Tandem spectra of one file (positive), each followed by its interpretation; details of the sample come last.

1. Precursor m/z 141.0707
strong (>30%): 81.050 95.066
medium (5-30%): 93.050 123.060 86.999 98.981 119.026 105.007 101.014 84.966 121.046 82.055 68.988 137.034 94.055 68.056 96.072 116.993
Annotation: Neutral losses: H2O to 123.060, CH2O2 to 95.066, C2H4O2 to 81.050. RT 23 s.

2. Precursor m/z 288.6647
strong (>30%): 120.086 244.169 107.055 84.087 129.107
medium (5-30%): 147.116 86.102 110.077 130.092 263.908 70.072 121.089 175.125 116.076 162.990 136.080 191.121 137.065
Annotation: Not annotated. RT 145 s.

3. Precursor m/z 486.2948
strong (>30%): 215.144 [C15H19O+] 86.103
medium (5-30%): 157.102 [C12H13+] 136.081 302.174 [C13H24N3O5+ loss of C9H16N2O2] 185.133 [C14H17+] 120.086 70.072 110.077 147.118 [C11H15+] 216.146 201.128 [C14H17O+] 157.139 185.097 [C13H13O+] 293.102 102.060 284.162 [C13H22N3O4+] 159.092 [C10H11N2+]
Annotation: Ion C22H40N5O7+, likely [M+H]+ of C22H39N5O7; structure open. Class: Polypeptides. This scan alone may not settle the call. Estimated probability 0.81. RT 188 s.

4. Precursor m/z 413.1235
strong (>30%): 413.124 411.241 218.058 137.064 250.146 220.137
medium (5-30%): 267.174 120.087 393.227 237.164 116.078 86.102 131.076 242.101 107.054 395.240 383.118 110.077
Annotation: No confident match or formula. RT 241 s.

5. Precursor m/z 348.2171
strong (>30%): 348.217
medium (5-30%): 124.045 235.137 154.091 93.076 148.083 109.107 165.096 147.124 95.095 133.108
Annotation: Tentative composition C20H30NO4+. This scan alone may not settle the call. RT 299 s.

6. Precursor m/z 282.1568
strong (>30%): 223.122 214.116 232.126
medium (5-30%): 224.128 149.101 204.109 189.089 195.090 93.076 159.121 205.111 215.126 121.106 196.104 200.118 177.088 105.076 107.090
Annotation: Neutral losses: C6H6 to 204.109. RT 322 s.

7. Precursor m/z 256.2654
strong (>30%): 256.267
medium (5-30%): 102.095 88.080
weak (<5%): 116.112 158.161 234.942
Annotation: The ion is C16H34NO+. RT 472 s.

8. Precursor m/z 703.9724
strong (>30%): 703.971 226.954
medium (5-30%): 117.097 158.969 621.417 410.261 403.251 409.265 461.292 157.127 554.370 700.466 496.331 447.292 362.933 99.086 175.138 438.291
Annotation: Ranked ion formulas (unconfirmed): C18H21BrF2NO21+ 1.00. RT 710 s.

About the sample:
Sample origin: Mus musculus
Acquired on: impact
This injection: health: healthy; extract: 50% methanol; material: feces; latitude and longitude as deposited: 32.84 N, 117.26 W; time: day 49 post-infection; infection phase: post; treatment: uninfected control; method: LC-MS C18 positive ESI, maXis Impact
